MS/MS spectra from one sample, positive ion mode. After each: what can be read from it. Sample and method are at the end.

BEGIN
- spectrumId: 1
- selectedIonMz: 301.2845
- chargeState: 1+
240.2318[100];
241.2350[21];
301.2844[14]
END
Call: [M+H]+ of C17H36N2O2; probably lauramidopropyl dimethylamine oxide, CCCCCCCCCCCC(=O)NCCC[N+](C)(C)[O-] or a near isomer. Class: Fatty Acyls. Estimated probability 0.76. Observed at 4.5 min.
Assigned peaks: 301.2844 C17H37N2O2+ (precursor); 240.2318 C15H30NO+ loss of C2H7NO
Ranked candidates for C17H36N2O2 [M+H]+: lauramidopropyl dimethylamine oxide, CCCCCCCCCCCC(=O)NCCC[N+](C)(C)[O-]: 76%; other: 24%

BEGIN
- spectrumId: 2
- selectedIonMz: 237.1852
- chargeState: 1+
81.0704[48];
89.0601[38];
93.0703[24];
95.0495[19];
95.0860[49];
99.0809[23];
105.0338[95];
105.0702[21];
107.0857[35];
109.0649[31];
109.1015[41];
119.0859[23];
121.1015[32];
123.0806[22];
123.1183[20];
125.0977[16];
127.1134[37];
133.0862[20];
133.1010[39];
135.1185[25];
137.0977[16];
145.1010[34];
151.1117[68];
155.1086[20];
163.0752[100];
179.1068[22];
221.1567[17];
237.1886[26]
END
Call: Ion C15H25O2+, likely [M+H]+ of C15H24O2; structure open. Estimated probability 0.91. Observed at 4.6 min.
Assigned peaks: 179.1068 C11H15O2+ loss of C4H10; 151.1117 C10H15O+ loss of C5H10O; 133.1010 C10H13+; 123.0806 C8H11O+; 121.1015 C9H13+; 119.0859 C9H11+; 109.1015 C8H13+; 109.0649 C7H9O+; 107.0857 C8H11+; 105.0702 C8H9+; 105.0338 C7H5O+; 99.0809 C6H11O+; 95.0860 C7H11+; 95.0495 C6H7O+; 93.0703 C7H9+; 81.0704 C6H9+

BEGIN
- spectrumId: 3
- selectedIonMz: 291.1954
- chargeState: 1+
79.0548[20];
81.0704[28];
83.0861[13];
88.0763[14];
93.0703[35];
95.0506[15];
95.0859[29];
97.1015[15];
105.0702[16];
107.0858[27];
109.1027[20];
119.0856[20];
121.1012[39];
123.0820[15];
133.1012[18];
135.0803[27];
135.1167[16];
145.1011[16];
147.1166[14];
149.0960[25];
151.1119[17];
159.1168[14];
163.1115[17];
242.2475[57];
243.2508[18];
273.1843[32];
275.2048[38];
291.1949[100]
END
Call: The ion is C18H27O3+. Estimated probability 1.00. Observed at 4.6 min.
Assigned peaks: 291.1949 C18H27O3+ (precursor); 273.1843 C18H25O2+ loss of H2O; 163.1115 C11H15O+; 159.1168 C12H15+; 151.1119 C10H15O+; 149.0960 C10H13O+; 147.1166 C11H15+; 145.1011 C11H13+; 135.1167 C10H15+; 135.0803 C9H11O+; 133.1012 C10H13+; 121.1012 C9H13+; 119.0856 C9H11+; 107.0858 C8H11+; 105.0702 C8H9+; 97.1015 C7H13+; 95.0859 C7H11+; 93.0703 C7H9+; 83.0861 C6H11+; 81.0704 C6H9+; 79.0548 C6H7+

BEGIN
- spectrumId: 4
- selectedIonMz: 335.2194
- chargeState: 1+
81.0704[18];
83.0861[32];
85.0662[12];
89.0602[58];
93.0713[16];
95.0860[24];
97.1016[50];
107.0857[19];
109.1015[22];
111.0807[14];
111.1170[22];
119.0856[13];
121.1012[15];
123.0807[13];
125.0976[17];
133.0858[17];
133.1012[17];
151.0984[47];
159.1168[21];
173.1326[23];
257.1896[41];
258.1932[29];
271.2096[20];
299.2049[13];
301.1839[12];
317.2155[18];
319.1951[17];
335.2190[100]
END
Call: Fragments with one fitting formula: 151.0984 C7H11N4+, 133.1012 C10H13+, 133.0858 C6H13O3+, 123.0807 C8H11O+, 121.1012 C9H13+, 119.0856 C9H11+, 111.1170 C8H15+, 111.0807 C7H11O+, 109.1015 C8H13+, 107.0857 C8H11+, 97.1016 C7H13+, 95.0860 C7H11+, 89.0602 C4H9O2+, 83.0861 C6H11+, 81.0704 C6H9+. Possible markers: 133.0858 (polyethylene glycol unit), 89.0602 (polyethylene glycol unit). Observed at 4.6 min.

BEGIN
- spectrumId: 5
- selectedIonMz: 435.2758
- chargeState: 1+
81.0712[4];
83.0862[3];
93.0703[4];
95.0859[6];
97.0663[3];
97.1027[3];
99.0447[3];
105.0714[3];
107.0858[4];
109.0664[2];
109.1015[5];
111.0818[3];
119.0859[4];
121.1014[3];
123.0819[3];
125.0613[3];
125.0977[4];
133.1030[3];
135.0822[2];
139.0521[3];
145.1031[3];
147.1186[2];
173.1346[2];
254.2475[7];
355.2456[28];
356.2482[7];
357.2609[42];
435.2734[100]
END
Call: The ion is C25H39O6+. This scan alone may not settle the call. Observed at 4.6 min.

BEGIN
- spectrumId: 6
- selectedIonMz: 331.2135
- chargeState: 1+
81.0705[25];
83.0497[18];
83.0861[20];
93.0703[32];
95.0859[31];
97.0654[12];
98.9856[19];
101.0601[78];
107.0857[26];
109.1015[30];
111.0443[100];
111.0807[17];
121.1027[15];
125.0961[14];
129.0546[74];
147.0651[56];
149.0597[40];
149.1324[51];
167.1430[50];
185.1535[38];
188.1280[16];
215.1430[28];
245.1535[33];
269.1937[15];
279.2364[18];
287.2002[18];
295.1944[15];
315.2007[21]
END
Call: Fragments with one fitting formula: 149.1324 C11H17+, 129.0546 C6H9O3+, 125.0961 C8H13O+, 111.0807 C7H11O+, 111.0443 C6H7O2+, 109.1015 C8H13+, 107.0857 C8H11+, 101.0601 C5H9O2+, 97.0654 C6H9O+, 95.0859 C7H11+, 93.0703 C7H9+, 83.0861 C6H11+, 83.0497 C5H7O+, 81.0705 C6H9+. Observed at 4.6 min.

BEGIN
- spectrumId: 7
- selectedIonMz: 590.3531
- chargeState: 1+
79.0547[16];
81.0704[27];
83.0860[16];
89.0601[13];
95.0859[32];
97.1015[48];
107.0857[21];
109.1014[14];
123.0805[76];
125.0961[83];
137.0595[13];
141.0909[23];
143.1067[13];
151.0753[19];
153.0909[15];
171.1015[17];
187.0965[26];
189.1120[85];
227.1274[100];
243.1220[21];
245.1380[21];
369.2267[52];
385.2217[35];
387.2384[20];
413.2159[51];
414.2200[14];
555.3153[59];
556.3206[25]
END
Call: Ion formula probably C29H52NO11+. Estimated probability 0.67. Observed at 4.7 min.
Assigned peaks: 555.3153 C29H47O10+ loss of H2O + NH3; 387.2384 C20H35O7+; 385.2217 C20H33O7+; 369.2267 C20H33O6+; 245.1380 C12H21O5+; 227.1274 C12H19O4+; 189.1120 C9H17O4+; 187.0965 C9H15O4+; 171.1015 C9H15O3+; 153.0909 C9H13O2+; 151.0753 C9H11O2+; 143.1067 C8H15O2+; 141.0909 C8H13O2+; 137.0595 C8H9O2+; 125.0961 C8H13O+; 123.0805 C8H11O+; 109.1014 C8H13+; 107.0857 C8H11+; 97.1015 C7H13+; 95.0859 C7H11+; 89.0601 C4H9O2+; 83.0860 C6H11+; 81.0704 C6H9+; 79.0547 C6H7+

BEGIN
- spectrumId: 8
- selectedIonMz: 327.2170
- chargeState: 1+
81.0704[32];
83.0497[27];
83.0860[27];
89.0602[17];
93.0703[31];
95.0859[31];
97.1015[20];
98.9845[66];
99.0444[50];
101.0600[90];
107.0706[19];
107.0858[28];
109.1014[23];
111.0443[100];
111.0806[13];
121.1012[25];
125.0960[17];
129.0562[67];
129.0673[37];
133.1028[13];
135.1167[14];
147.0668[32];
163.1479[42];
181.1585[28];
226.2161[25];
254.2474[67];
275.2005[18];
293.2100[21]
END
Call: Ion formula probably C18H31O5+. Estimated probability 0.85. Observed at 4.8 min.
Assigned peaks: 181.1585 C12H21O+; 163.1479 C12H19+; 135.1167 C10H15+; 125.0960 C8H13O+; 121.1012 C9H13+; 111.0806 C7H11O+; 111.0443 C6H7O2+; 109.1014 C8H13+; 107.0858 C8H11+; 107.0706 C4H11O3+; 101.0600 C5H9O2+; 99.0444 C5H7O2+; 97.1015 C7H13+; 95.0859 C7H11+; 93.0703 C7H9+; 83.0860 C6H11+; 83.0497 C5H7O+; 81.0704 C6H9+

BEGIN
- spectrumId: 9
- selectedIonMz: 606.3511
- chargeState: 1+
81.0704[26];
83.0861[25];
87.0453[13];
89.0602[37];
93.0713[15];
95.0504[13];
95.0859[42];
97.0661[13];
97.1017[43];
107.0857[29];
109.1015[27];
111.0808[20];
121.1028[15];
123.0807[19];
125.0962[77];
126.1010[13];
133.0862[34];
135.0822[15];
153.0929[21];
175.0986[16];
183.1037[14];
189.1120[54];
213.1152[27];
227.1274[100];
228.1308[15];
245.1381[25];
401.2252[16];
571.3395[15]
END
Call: Fragments with one fitting formula: 133.0862 C6H13O3+, 125.0962 C8H13O+, 123.0807 C8H11O+, 111.0808 C7H11O+, 109.1015 C8H13+, 107.0857 C8H11+, 97.1017 C7H13+, 95.0859 C7H11+, 89.0602 C4H9O2+, 83.0861 C6H11+, 81.0704 C6H9+. Possible markers: 133.0862 (polyethylene glycol unit), 89.0602 (polyethylene glycol unit). Observed at 4.8 min.

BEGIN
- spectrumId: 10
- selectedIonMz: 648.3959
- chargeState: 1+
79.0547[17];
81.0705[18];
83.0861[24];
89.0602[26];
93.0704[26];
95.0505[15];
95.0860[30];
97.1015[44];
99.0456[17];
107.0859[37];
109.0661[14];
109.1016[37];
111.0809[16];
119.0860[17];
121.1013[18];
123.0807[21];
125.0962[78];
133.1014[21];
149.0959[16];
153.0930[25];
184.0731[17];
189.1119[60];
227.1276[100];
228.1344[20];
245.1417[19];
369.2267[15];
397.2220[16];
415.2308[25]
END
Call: Ion formula probably C32H58NO12+. Observed at 4.9 min.
Assigned peaks: 397.2220 C21H33O7+; 369.2267 C20H33O6+; 245.1417 C15H19NO2+•; 227.1276 C12H19O4+; 189.1119 C9H17O4+; 184.0731 C9H12O4+•; 149.0959 C10H13O+; 133.1014 C10H13+; 125.0962 C8H13O+; 123.0807 C8H11O+; 121.1013 C9H13+; 119.0860 C9H11+; 111.0809 C7H11O+; 109.1016 C8H13+; 107.0859 C8H11+; 97.1015 C7H13+; 95.0860 C7H11+; 93.0704 C7H9+; 89.0602 C4H9O2+; 83.0861 C6H11+; 81.0705 C6H9+; 79.0547 C6H7+

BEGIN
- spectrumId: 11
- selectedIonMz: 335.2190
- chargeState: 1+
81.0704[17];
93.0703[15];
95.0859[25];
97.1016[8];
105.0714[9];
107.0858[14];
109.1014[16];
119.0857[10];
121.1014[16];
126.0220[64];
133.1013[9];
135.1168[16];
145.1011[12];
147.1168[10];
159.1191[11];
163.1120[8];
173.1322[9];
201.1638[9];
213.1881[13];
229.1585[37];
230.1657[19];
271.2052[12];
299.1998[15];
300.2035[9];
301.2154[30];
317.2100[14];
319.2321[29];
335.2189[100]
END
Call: Ion C18H32NaO4+, likely [M+Na]+ of C18H32O4; structure open. This scan alone may not settle the call. Estimated probability 0.74. Observed at 4.9 min.
Assigned peaks: 335.2189 C18H32NaO4+ (precursor); 317.2100 C18H30NaO3+ loss of H2O; 229.1585 C16H21O+; 201.1638 C15H21+; 173.1322 C13H17+; 163.1120 C11H15O+; 147.1168 C11H15+; 145.1011 C11H13+; 135.1168 C10H15+; 133.1013 C10H13+; 121.1014 C9H13+; 119.0857 C9H11+; 109.1014 C8H13+; 107.0858 C8H11+; 97.1016 C7H13+; 95.0859 C7H11+; 93.0703 C7H9+; 81.0704 C6H9+

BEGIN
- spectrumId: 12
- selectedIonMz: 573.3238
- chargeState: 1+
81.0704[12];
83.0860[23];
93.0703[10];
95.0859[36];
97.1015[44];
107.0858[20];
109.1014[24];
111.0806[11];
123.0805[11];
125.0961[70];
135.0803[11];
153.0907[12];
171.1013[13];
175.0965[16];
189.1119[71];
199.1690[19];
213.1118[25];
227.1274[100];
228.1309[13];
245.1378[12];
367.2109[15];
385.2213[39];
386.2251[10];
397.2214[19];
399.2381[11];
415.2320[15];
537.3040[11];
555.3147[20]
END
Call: Mass differences fit H2O to 555.3147, 2 H2O to 537.3040. Fragments with one fitting formula: 135.0803 C9H11O+, 125.0961 C8H13O+, 123.0805 C8H11O+, 111.0806 C7H11O+, 109.1014 C8H13+, 107.0858 C8H11+, 97.1015 C7H13+, 95.0859 C7H11+, 93.0703 C7H9+, 83.0860 C6H11+, 81.0704 C6H9+. Ranked ion formulas (unconfirmed): C27H50NaO11+ (96% of fragment height). Observed at 5.0 min.

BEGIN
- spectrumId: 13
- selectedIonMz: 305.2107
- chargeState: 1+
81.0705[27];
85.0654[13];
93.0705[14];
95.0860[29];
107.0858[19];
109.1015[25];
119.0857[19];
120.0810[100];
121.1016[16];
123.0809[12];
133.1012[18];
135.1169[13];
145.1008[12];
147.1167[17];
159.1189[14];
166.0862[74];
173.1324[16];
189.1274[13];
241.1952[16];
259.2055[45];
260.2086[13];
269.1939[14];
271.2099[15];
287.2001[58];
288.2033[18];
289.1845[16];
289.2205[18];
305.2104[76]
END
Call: Mass differences fit H2O to 287.2001, CH2O2 to 259.2055, CH2O2 + H2O to 241.1952. Fragments with one fitting formula: 173.1324 C13H17+, 147.1167 C11H15+, 145.1008 C11H13+, 135.1169 C10H15+, 133.1012 C10H13+, 123.0809 C8H11O+, 121.1016 C9H13+, 119.0857 C9H11+, 109.1015 C8H13+, 107.0858 C8H11+, 95.0860 C7H11+, 93.0705 C7H9+, 85.0654 C5H9O+, 81.0705 C6H9+. Observed at 5.0 min.

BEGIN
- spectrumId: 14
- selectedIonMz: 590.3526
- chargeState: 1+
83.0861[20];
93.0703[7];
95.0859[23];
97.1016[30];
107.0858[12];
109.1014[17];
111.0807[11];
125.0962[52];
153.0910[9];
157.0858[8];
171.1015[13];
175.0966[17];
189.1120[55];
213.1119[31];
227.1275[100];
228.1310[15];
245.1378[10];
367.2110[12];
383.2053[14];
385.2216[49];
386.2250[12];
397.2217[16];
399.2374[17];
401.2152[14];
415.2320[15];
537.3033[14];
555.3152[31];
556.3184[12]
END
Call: Ion formula probably C29H52NO11+. Observed at 5.0 min.
Assigned peaks: 555.3152 C29H47O10+ loss of H2O + NH3; 415.2320 C21H35O8+; 399.2374 C21H35O7+; 397.2217 C21H33O7+; 385.2216 C20H33O7+; 367.2110 C20H31O6+; 245.1378 C12H21O5+; 227.1275 C12H19O4+; 213.1119 C11H17O4+; 189.1120 C9H17O4+; 175.0966 C8H15O4+; 171.1015 C9H15O3+; 157.0858 C8H13O3+; 153.0910 C9H13O2+; 125.0962 C8H13O+; 111.0807 C7H11O+; 109.1014 C8H13+; 107.0858 C8H11+; 97.1016 C7H13+; 95.0859 C7H11+; 93.0703 C7H9+; 83.0861 C6H11+

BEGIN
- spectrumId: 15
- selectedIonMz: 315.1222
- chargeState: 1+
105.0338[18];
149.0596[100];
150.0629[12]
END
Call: [M+H]+ of C18H18O5; probably Diethylene glycol dibenzoate, O=C(OCCOCCOC(=O)c1ccccc1)c1ccccc1 or a near isomer. Estimated probability 0.89. Observed at 5.0 min.
Assigned peaks: 149.0596 C9H9O2+; 105.0338 C7H5O+
Ranked candidates for C18H18O5 [M+H]+: Diethylene glycol dibenzoate, O=C(OCCOCCOC(=O)c1ccccc1)c1ccccc1: 42%; other: 58%

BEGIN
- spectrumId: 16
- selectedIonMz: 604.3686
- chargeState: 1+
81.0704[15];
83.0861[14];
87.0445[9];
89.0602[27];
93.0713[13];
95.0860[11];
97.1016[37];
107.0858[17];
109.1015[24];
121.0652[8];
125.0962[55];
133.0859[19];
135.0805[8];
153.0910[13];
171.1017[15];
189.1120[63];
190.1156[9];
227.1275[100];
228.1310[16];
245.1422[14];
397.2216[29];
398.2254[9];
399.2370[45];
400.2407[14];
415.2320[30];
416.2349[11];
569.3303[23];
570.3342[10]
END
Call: Ion formula probably C30H54NO11+. Observed at 5.1 min.
Assigned peaks: 415.2320 C21H35O8+; 399.2370 C21H35O7+; 397.2216 C21H33O7+; 245.1422 C15H19NO2+•; 227.1275 C12H19O4+; 189.1120 C9H17O4+; 171.1017 C9H15O3+; 153.0910 C9H13O2+; 135.0805 C9H11O+; 133.0859 C6H13O3+; 125.0962 C8H13O+; 121.0652 C8H9O+; 109.1015 C8H13+; 107.0858 C8H11+; 97.1016 C7H13+; 95.0860 C7H11+; 89.0602 C4H9O2+; 87.0445 C4H7O2+; 83.0861 C6H11+; 81.0704 C6H9+

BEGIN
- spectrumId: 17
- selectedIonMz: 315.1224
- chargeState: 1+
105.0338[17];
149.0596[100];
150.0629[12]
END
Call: [M+H]+ of C18H18O5; probably Diethylene glycol dibenzoate, O=C(OCCOCCOC(=O)c1ccccc1)c1ccccc1 or a near isomer. Estimated probability 0.89. Observed at 5.1 min.
Assigned peaks: 149.0596 C9H9O2+; 105.0338 C7H5O+
Ranked candidates for C18H18O5 [M+H]+: Diethylene glycol dibenzoate, O=C(OCCOCCOC(=O)c1ccccc1)c1ccccc1: 42%; other: 58%

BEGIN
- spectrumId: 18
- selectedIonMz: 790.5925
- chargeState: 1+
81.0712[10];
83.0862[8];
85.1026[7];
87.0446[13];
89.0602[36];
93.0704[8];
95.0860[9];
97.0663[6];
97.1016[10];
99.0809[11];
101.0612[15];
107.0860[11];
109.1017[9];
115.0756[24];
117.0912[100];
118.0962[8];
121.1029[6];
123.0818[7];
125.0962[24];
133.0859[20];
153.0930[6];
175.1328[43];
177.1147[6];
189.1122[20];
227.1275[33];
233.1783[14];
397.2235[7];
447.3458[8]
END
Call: Fragments with one fitting formula: 133.0859 C6H13O3+, 125.0962 C8H13O+, 117.0912 C6H13O2+, 115.0756 C6H11O2+, 109.1017 C8H13+, 107.0860 C8H11+, 99.0809 C6H11O+, 97.1016 C7H13+, 95.0860 C7H11+, 93.0704 C7H9+, 89.0602 C4H9O2+, 87.0446 C4H7O2+, 83.0862 C6H11+. Possible markers: 133.0859 (polyethylene glycol unit), 89.0602 (polyethylene glycol unit). Observed at 5.2 min.

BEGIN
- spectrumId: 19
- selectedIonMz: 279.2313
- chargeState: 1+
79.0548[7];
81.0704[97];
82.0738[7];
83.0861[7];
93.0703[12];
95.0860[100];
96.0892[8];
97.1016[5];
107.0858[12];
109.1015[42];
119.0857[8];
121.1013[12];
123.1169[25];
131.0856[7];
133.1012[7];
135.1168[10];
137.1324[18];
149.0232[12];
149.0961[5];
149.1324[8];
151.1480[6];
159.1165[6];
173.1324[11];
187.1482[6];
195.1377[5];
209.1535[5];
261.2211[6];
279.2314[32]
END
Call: Probably FA 18:3, C18H30O2, as [M+H]+. Estimated probability 0.83. Observed at 5.2 min.
Assigned peaks: 279.2314 C18H31O2+ (precursor); 261.2211 C18H29O+ loss of H2O; 209.1535 C13H21O2+ loss of C5H10; 195.1377 C12H19O2+ loss of C6H12; 151.1480 C11H19+; 149.1324 C11H17+; 149.0961 C10H13O+; 137.1324 C10H17+; 135.1168 C10H15+; 133.1012 C10H13+; 131.0856 C10H11+; 123.1169 C9H15+; 121.1013 C9H13+; 119.0857 C9H11+; 109.1015 C8H13+; 107.0858 C8H11+; 97.1016 C7H13+; 95.0860 C7H11+; 93.0703 C7H9+; 83.0861 C6H11+; 81.0704 C6H9+; 79.0548 C6H7+

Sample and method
Species named by the depositors: Bike
Acquired on: Q Exactive
Study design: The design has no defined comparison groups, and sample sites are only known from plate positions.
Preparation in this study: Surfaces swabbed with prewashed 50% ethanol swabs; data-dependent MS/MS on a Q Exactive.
Material: swab of bike, helmet or lock surface
Extract: 50% ethanol swab
Setting: bike and helmet surfaces
Dataset: Wide MS Course Human Habitat Group 1
MassIVE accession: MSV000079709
